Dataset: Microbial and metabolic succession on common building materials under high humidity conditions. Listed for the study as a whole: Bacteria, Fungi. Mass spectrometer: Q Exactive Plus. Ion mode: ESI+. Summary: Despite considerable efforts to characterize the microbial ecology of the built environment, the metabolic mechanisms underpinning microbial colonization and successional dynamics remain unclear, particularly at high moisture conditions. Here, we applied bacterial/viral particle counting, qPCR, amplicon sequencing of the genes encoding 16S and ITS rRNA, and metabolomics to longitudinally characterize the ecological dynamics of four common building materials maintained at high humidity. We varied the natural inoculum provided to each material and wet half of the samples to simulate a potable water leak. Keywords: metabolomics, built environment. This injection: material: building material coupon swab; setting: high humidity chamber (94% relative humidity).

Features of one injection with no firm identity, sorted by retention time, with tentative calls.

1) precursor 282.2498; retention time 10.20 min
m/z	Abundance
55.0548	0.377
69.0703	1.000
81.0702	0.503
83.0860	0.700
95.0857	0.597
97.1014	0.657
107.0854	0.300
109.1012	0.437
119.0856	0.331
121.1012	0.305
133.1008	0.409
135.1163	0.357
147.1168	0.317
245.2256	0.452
Composition C18H33O2+; not identified further. The selected precursor is its M+1 isotope peak. Confidence 0.90.

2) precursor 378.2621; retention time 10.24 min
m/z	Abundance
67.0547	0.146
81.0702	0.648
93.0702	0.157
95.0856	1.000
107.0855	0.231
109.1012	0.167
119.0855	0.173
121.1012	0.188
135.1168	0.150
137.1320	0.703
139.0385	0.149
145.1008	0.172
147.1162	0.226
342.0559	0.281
Ion C22H36NO4+, likely [M+NH4]+ of C22H32O4; structure open. Confidence 0.84.
Peak formulas, by exact mass: m/z 67.0547 C5H7+; m/z 81.0702 C6H9+; m/z 93.0702 C7H9+; m/z 95.0856 C7H11+; m/z 107.0855 C8H11+; m/z 109.1012 C8H13+; m/z 119.0855 C9H11+; m/z 121.1012 C9H13+; m/z 135.1168 C10H15+; m/z 137.1320 C10H17+; m/z 139.0385 C7H7O3+; m/z 145.1008 C11H13+; m/z 147.1162 C11H15+

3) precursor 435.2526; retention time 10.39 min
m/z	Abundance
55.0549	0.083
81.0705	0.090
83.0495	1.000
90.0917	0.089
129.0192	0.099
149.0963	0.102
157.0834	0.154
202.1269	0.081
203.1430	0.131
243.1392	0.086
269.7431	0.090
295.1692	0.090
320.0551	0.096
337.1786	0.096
Fragments with one fitting formula: 149.0963 C10H13O+, 90.0917 C4H12NO+, 83.0495 C5H7O+, 81.0705 C6H9+, 55.0549 C4H7+.

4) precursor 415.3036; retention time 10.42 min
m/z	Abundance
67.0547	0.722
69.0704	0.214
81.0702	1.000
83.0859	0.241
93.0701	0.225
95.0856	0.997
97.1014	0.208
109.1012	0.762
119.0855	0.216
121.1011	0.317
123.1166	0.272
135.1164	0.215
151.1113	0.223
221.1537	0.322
Tentative composition C23H43O6+. This ion alone may not settle the call. Confidence 0.87.
Peak formulas, by exact mass: m/z 67.0547 C5H7+; m/z 69.0704 C5H9+; m/z 81.0702 C6H9+; m/z 83.0859 C6H11+; m/z 93.0701 C7H9+; m/z 95.0856 C7H11+; m/z 97.1014 C7H13+; m/z 109.1012 C8H13+; m/z 119.0855 C9H11+; m/z 121.1011 C9H13+; m/z 123.1166 C9H15+; m/z 135.1164 C10H15+; m/z 151.1113 C10H15O+; m/z 221.1537 C14H21O2+

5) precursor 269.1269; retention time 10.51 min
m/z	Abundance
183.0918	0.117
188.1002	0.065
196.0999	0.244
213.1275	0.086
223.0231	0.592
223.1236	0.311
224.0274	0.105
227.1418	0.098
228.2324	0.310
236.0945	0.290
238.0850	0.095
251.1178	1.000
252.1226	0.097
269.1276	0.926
Ion C16H17N2O2+, likely [M+H]+ of C16H16N2O2; structure open. Confidence 0.75.
Peak formulas, by exact mass: m/z 183.0918 C12H11N2+; m/z 196.0999 C13H12N2+•; m/z 213.1275 C15H17O+; m/z 223.1236 C15H15N2+; m/z 236.0945 C15H12N2O+•; m/z 238.0850 C15H12NO2+; m/z 251.1178 C16H15N2O+; m/z 269.1276 C16H17N2O2+ (precursor)
Ranked candidates for C16H16N2O2 [M+H]+: Rugulovasine B, CNC1Cc2c[nH]c3cccc(c23)C12C=C(C)C(=O)O2 (0.21); CC1=CC2(O)c3cccc4[nH]cc(c34)CC2N(C)C1=O (0.14); CN1C=C(C(=O)O)C2CC1Cc1c[nH]c3cccc2c13 (0.03); something else (0.62)

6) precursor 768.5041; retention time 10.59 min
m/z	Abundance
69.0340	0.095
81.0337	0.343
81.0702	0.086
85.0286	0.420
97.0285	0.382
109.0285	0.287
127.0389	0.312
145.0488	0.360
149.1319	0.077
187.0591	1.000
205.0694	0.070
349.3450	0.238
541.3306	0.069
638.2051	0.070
Fragments with one fitting formula: 149.1319 C11H17+, 127.0389 C6H7O3+, 109.0285 C6H5O2+, 97.0285 C5H5O2+, 85.0286 C4H5O2+, 81.0702 C6H9+, 81.0337 C5H5O+, 69.0340 C4H5O+.

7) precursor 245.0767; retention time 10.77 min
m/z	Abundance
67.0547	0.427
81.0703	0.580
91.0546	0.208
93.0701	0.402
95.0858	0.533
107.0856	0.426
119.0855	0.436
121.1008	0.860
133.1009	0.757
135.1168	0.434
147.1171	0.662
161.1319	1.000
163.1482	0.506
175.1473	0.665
Fragments with one fitting formula: 133.1009 C10H13+, 121.1008 C9H13+, 119.0855 C9H11+, 107.0856 C8H11+, 93.0701 C7H9+, 91.0546 C7H7+, 67.0547 C5H7+.

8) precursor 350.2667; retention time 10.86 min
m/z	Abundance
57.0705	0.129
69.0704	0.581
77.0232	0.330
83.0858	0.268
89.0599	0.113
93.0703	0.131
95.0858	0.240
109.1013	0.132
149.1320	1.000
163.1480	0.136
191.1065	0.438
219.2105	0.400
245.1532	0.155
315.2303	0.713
Ion C21H36NO3+, likely [M+NH4]+ of C21H32O3; structure open. Confidence 0.90.
Peak formulas, by exact mass: m/z 57.0705 C4H9+; m/z 69.0704 C5H9+; m/z 77.0232 C2H5O3+; m/z 83.0858 C6H11+; m/z 93.0703 C7H9+; m/z 95.0858 C7H11+; m/z 109.1013 C8H13+; m/z 149.1320 C11H17+; m/z 163.1480 C12H19+; m/z 191.1065 C12H15O2+; m/z 219.2105 C16H27+; m/z 315.2303 C21H31O2+
Ranked candidates for C21H32O3 [M+NH4]+: Demethylincisterol A3, CC(C)C(C)C=CC(C)C1CCC2C3=CC(=O)OC3(O)CCC21C (0.19); Camphosterol A, CC(C=CC(C)C1CCC2C3=CC(=O)OC3CCC21C)C(C)CO (0.15); Fusariumin C, CCC(C)C(C)C=CC(C)C1CCC2=C(C(=O)O)C(=O)CCC21C (0.07); something else (0.59)

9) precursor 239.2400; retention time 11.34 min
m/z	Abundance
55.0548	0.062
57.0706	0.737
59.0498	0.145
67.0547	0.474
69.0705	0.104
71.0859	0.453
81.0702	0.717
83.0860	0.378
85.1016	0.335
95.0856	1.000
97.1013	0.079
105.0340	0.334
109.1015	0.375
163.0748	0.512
Unknown.

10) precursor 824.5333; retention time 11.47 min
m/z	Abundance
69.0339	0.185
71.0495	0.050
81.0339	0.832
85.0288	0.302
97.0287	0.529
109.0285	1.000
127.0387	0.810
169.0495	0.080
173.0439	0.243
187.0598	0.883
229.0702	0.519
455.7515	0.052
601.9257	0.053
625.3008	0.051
Fragments with one fitting formula: 127.0387 C6H7O3+, 109.0285 C6H5O2+, 97.0287 C5H5O2+, 85.0288 C4H5O2+, 81.0339 C5H5O+, 69.0339 C4H5O+.

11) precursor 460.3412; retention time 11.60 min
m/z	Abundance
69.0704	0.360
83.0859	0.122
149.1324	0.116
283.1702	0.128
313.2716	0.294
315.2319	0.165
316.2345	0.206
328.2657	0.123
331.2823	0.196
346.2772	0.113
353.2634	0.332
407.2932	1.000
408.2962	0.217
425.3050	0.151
Tentative composition C28H46NO4+. Confidence 0.89.
Peak formulas, by exact mass: m/z 69.0704 C5H9+; m/z 83.0859 C6H11+; m/z 149.1324 C11H17+; m/z 315.2319 C21H31O2+; m/z 331.2823 C19H39O4+; m/z 407.2932 C28H39O2+; m/z 425.3050 C28H41O3+

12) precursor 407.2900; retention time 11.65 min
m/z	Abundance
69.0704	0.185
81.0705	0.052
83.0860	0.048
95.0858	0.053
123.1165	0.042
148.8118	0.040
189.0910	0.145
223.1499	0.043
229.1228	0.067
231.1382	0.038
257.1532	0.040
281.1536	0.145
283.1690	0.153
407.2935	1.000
Fragments with one fitting formula: 123.1165 C9H15+, 95.0858 C7H11+, 83.0860 C6H11+, 81.0705 C6H9+, 69.0704 C5H9+. Formula candidates: C23H39N2O4+ 0.11.

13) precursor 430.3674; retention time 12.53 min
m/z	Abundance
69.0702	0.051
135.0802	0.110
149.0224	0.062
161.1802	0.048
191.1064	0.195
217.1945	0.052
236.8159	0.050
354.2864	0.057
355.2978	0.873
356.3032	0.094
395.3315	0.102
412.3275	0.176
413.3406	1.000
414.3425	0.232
Tentative composition C28H48NO2+. Confidence 0.88.
Peak formulas, by exact mass: m/z 69.0702 C5H9+; m/z 135.0802 C9H11O+; m/z 191.1064 C12H15O2+; m/z 217.1945 C16H25+; m/z 355.2978 C25H39O+; m/z 395.3315 C28H43O+; m/z 413.3406 C28H45O2+

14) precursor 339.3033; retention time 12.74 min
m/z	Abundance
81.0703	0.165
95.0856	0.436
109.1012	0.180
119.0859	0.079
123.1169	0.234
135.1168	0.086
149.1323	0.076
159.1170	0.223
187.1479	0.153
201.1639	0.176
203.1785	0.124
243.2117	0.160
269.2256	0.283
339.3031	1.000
Tentative composition C25H39+. Confidence 0.58.
Peak formulas, by exact mass: m/z 81.0703 C6H9+; m/z 95.0856 C7H11+; m/z 109.1012 C8H13+; m/z 119.0859 C9H11+; m/z 123.1169 C9H15+; m/z 135.1168 C10H15+; m/z 149.1323 C11H17+; m/z 159.1170 C12H15+; m/z 187.1479 C14H19+; m/z 201.1639 C15H21+; m/z 203.1785 C15H23+; m/z 269.2256 C20H29+; m/z 339.3031 C25H39+ (precursor)
Ranked candidates for C25H42O2 [M+H-2H2O]+: CC(=CCCC(C)C1CCC2(C)CC3(O)C(C)CCC3C(C)=CCC12)CO (0.11); CC(=CCCC(C)C1(O)CCC(C)=CCC=C(C)CCC=C(C)CC1)CO (0.04); something else (0.85)

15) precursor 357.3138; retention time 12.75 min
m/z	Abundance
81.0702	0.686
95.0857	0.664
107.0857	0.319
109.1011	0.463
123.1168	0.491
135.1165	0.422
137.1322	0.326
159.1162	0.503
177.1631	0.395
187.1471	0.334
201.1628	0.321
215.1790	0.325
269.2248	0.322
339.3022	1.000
Ion C25H41O+, likely [M+H]+ of C25H40O; structure open. Confidence 0.71.
Peak formulas, by exact mass: m/z 81.0702 C6H9+; m/z 95.0857 C7H11+; m/z 107.0857 C8H11+; m/z 109.1011 C8H13+; m/z 123.1168 C9H15+; m/z 135.1165 C10H15+; m/z 137.1322 C10H17+; m/z 159.1162 C12H15+; m/z 177.1631 C13H21+; m/z 187.1471 C14H19+; m/z 201.1628 C15H21+; m/z 215.1790 C16H23+; m/z 269.2248 C20H29+

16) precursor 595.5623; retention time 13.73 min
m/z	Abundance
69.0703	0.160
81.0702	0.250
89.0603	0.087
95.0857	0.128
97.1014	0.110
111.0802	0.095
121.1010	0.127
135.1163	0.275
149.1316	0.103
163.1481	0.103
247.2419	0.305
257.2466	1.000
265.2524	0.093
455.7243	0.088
Tentative composition C38H75O4+. Confidence 0.68.
Peak formulas, by exact mass: m/z 69.0703 C5H9+; m/z 81.0702 C6H9+; m/z 95.0857 C7H11+; m/z 97.1014 C7H13+; m/z 111.0802 C7H11O+; m/z 121.1010 C9H13+; m/z 135.1163 C10H15+; m/z 149.1316 C11H17+; m/z 163.1481 C12H19+; m/z 247.2419 C18H31+; m/z 257.2466 C16H33O2+; m/z 265.2524 C18H33O+

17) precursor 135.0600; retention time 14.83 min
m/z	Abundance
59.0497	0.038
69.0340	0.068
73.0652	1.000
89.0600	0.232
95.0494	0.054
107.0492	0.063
Fragments with one fitting formula: 73.0652 C4H9O+.

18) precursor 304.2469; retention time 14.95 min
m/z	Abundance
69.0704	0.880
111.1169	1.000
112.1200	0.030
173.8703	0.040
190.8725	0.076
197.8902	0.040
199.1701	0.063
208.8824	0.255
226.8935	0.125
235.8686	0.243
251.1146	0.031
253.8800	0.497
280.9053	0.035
Tentatively 2,2,4-Trimethyl-1,3-pentadienol diisobutyrate, CC(C)C(=O)OCC(C)(C)C(OC(=O)C(C)C)C(C)C or a related isomer (C16H30O4, [M+NH4]+). Confidence 0.59.
Peak formulas, by exact mass: m/z 69.0704 C5H9+; m/z 111.1169 C8H15+
Ranked candidates for C16H30O4 [M+NH4]+: 2,2,4-Trimethyl-1,3-pentadienol diisobutyrate, CC(C)C(=O)OCC(C)(C)C(OC(=O)C(C)C)C(C)C (0.34); (3-butanoyloxy-2,2,4-trimethylpentyl) butanoate, CCCC(=O)OCC(C)(C)C(OC(=O)CCC)C(C)C (0.10); 2,4,4-trimethylpentane-1,3-diyl bis(2-methylpropanoate), CC(C)C(=O)OCC(C)C(OC(=O)C(C)C)C(C)(C)C (0.05); something else (0.51)
